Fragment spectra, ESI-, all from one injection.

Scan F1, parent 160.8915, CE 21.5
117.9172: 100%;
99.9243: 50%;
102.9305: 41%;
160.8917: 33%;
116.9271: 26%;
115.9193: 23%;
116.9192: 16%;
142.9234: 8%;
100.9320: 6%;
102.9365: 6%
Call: Reads as inorganic or metal-containing ion. (p = 0.80) The spectrum may be mixed. Elutes at 10.8 min.

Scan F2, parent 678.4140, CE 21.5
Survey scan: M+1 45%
251.2016: 100% = C16H27O2-;
247.1700: 94% = C16H23O2-;
678.4106: 33% = precursor;
203.1800: 13% = C15H23-;
448.2454: 9% = C21H39NO7P-;
251.1775: 9% = C12H28O3P-;
247.1455: 8%;
553.6150: 6%;
650.3524: 5%;
651.5757: 5%
Call: Probably PE 32:6, C37H62NO8P, as [M-H]-. (p = 0.75). Elutes at 8.3 min.

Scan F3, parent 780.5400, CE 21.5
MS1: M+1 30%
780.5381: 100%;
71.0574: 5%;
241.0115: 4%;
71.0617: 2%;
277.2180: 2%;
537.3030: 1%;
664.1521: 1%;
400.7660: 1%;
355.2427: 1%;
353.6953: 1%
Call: Ion formula probably C40H79NO11P-. Elutes at 12.3 min.

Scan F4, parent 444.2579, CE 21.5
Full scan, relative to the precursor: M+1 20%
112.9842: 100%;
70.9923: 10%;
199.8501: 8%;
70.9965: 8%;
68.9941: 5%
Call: Ion formula probably C20H39NNaO8-. This ion alone may not settle the call. Elutes at 2.4 min.

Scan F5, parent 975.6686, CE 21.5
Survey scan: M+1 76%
975.6694: 100% = precursor;
279.2326: 50% = C18H31O2-;
247.1698: 39% = C16H23O2-;
255.2325: 20% = C16H31O2-;
383.1618: 6% = C19H28O6P-;
391.2239: 4%;
279.2609: 4%;
203.1801: 4% = C15H23-;
95.0989: 2%;
722.5508: 2%
Call: Ion C56H96O11P-, likely [M-H]- of C56H97O11P; structure open. (p = 0.98). Elutes at 19.9 min.
Candidates for C56H97O11P [M-H]-, with the chance of each: CCC=CCC=CCC=CCC=CCCC(=O)OC(CO)COP(=O)(O)OCC(COC(=O)CCCCCCCCCCCCCCC)OC(=O)CCCCCCCC=CCC=CCCCCC: 30%; CCC=CCC=CCC=CCC=CCCC(=O)OC(COC(=O)CCCCCCCC=CCC=CCCCCC)COP(=O)(O)OCC(CO)OC(=O)CCCCCCCCCCCCCCC: 10%; none of these: 60%

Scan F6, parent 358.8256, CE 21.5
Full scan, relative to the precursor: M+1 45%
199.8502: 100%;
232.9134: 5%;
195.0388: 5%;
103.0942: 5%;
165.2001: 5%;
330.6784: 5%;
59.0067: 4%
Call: Reads as inorganic or metal-containing ion. (p = 0.65). Elutes at 0.3 min.

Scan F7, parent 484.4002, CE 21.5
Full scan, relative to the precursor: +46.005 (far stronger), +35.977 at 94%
199.1696: 100% = C12H23O2-
Call: Ion formula probably C28H54NO5-. This ion alone may not settle the call. (p = 0.64). Elutes at 8.6 min.

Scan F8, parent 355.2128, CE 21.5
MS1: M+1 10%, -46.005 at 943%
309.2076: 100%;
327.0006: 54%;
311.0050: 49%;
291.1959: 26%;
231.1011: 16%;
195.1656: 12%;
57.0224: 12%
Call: The ion is C19H31O6-. Elutes at 1.4 min.

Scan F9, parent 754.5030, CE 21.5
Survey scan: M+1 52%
279.2329: 100% = C18H31O2-;
754.5034: 71% = precursor;
295.2274: 33% = C18H31O3-;
492.2737: 5% = C23H43NO8P-;
239.2020: 5% = C15H27O2-
Call: Probably PE 36:4;O, C41H74NO9P, as [M-H]-. (p = 0.72). Elutes at 8.5 min.

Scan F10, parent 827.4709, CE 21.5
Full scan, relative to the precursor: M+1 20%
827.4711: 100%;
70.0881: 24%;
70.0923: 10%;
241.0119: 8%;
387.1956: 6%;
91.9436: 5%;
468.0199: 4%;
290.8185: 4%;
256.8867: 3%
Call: The ion is C43H72O13P-. This scan alone may not settle the call. Elutes at 8.8 min.

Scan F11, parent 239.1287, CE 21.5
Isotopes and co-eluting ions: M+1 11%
195.1382: 100% = C12H19O2- (CO2 lost);
239.1290: 36% = precursor;
223.0284: 32%;
206.9416: 14%;
154.0618: 10%;
101.0731: 7%;
206.8967: 7%
Call: Ion formula probably C13H19O4-. This spectrum alone may not be enough to confirm it. (p = 0.65). Elutes at 16.8 min.

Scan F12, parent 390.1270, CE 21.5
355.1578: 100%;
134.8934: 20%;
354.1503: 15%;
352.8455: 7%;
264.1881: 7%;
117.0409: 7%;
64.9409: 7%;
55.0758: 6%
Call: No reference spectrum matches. Ranked ion formulas (unconfirmed): C24H21ClNO2- (score 0.56, explains 44%). If right, neutral C24H22ClNO2, [M-H]-. Precursor loses HCl to 354.1503. Elutes at 6.8 min.

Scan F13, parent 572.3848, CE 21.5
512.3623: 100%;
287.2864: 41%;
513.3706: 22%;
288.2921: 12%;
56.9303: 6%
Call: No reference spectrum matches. No confident formula. Precursor loses C2H4O2 to 512.3623. Elutes at 3.0 min.

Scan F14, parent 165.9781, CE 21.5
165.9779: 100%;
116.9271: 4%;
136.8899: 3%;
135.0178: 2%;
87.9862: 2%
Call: Reads as inorganic or metal-containing ion. (p = 0.65). Elutes at 9.4 min.

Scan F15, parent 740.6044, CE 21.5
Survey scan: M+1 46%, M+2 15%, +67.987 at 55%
199.1696: 100% = C12H23O2-;
227.2011: 46% = C14H27O2-
Call: Ion formula probably C43H82NO8-. (p = 0.74). Elutes at 18.8 min.
Candidates for C42H81NO6 [M+HCOO]-, with the chance of each: 2-[bis(2-dodecanoyloxyethyl)amino]ethyl dodecanoate, CCCCCCCCCCCC(=O)OCCN(CCOC(=O)CCCCCCCCCCC)CCOC(=O)CCCCCCCCCCC: 46%; none of these: 54%

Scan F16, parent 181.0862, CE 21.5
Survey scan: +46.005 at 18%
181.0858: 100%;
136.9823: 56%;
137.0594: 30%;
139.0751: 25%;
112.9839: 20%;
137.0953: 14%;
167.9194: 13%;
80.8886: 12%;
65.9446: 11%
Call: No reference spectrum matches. No confident formula. Precursor loses C2H2O to 139.0751, CO2 to 137.0953. Elutes at 14.4 min.

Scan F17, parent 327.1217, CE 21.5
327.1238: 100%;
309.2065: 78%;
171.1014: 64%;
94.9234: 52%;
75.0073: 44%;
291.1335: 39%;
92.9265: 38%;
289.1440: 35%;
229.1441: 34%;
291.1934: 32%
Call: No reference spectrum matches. No confident formula. Precursor loses H3PO4 to 229.1441. Elutes at 1.0 min.

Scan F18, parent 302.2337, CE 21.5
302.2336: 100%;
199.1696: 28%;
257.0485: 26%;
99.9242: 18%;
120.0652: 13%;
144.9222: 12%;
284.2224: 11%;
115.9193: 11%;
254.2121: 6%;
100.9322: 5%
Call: Ion C16H32NO4-, likely [M-H]- of C16H33NO4; structure open. The spectrum may be mixed. Elutes at 1.5 min.

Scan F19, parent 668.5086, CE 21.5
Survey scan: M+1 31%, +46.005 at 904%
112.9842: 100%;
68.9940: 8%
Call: Ion formula probably C36H71NNaO8-. This ion alone may not settle the call. Elutes at 14.2 min.

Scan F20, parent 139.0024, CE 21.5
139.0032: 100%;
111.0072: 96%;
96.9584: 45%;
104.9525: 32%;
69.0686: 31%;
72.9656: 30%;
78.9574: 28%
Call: Ion formula probably C6H3O4-. The spectrum may be mixed. Elutes at 19.0 min.

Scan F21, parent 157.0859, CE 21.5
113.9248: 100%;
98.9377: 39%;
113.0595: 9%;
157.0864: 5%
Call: Reads as inorganic or metal-containing ion. (p = 0.80) The spectrum may be mixed. Elutes at 18.7 min.

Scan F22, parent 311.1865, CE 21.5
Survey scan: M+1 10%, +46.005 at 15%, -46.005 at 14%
311.1854: 100% = precursor;
293.2112: 46%;
267.1962: 41% = C16H27O3- (CO2 lost);
171.1020: 16% = C9H15O3-;
223.2062: 13% = C15H27O- (C2O4 lost);
293.1753: 12% = C17H25O4- (H2O lost);
139.1115: 10%;
211.1336: 9% = C12H19O3-;
249.1859: 7% = C16H25O2- (CH2O3 lost);
267.1603: 7% = C15H23O4- (C2H4O lost)
Call: Ion formula probably C17H27O5-. (p = 0.70). Elutes at 1.1 min.

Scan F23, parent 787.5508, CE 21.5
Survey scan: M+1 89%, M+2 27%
787.5479: 100% = precursor;
281.2485: 59% = C18H33O2-;
295.2635: 15% = C19H35O2-;
700.5020: 7%;
598.3449: 6%;
231.8365: 5%;
360.0507: 5%
Call: Ion formula probably C43H80O10P-. Elutes at 15.7 min.

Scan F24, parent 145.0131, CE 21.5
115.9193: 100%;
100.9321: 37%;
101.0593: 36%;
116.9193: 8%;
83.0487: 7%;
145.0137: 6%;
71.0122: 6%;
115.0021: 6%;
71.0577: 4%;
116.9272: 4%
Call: Reads as inorganic or metal-containing ion. (p = 0.80) The spectrum may be mixed. Elutes at 1.0 min.

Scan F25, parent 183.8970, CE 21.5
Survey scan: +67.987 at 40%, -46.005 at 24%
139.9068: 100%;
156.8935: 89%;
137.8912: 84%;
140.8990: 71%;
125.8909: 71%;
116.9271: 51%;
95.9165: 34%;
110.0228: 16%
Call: Reads as inorganic or metal-containing ion. (p = 0.80). Elutes at 18.7 min.

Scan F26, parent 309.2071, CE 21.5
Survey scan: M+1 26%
309.2076: 100% = precursor;
291.1964: 47% = C18H27O3- (H2O lost);
209.1184: 22% = C12H17O3-;
91.0675: 13%;
178.9650: 12%
Call: Ion C18H29O4-, likely [M-H]- of C18H30O4; structure open. (p = 0.86). Elutes at 14.7 min.

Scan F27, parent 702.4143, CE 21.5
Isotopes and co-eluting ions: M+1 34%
275.2014: 100% = C18H27O2-;
247.1698: 47% = C16H23O2-;
702.4161: 21% = precursor;
444.2138: 8%;
203.1794: 7%;
472.2494: 5%;
231.2116: 5% = C17H27-
Call: A weak lead: PE 34:8, C39H62NO8P, [M-H]-. (p = 0.94). Elutes at 7.8 min.

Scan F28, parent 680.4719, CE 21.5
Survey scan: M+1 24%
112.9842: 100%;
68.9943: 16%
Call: Ion formula probably C36H67NNaO9-. This ion alone may not settle the call. Elutes at 12.3 min.

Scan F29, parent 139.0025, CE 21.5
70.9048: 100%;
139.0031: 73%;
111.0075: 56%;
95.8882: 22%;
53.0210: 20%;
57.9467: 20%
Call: Reads as inorganic or metal-containing ion. (p = 0.65). Elutes at 9.7 min.

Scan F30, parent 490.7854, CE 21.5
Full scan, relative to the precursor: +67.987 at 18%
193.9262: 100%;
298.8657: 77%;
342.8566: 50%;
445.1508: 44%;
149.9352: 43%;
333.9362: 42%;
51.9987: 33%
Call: Reads as inorganic or metal-containing ion. (p = 0.65). Elutes at 7.4 min.

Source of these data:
Source: Solanum lycopersicum
Mass spectrometer: Thermo Q Exactive Plus Orbitrap
Study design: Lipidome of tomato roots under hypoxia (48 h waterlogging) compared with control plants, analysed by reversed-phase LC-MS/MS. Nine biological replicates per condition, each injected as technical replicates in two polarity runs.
Run details: extract: isopropanol/chloroform/methanol lipid extraction; material: roots; strain: Moneymaker; method: C30 reversed phase, negative mode; treatment: hypoxia (48 h waterlogging)
Study: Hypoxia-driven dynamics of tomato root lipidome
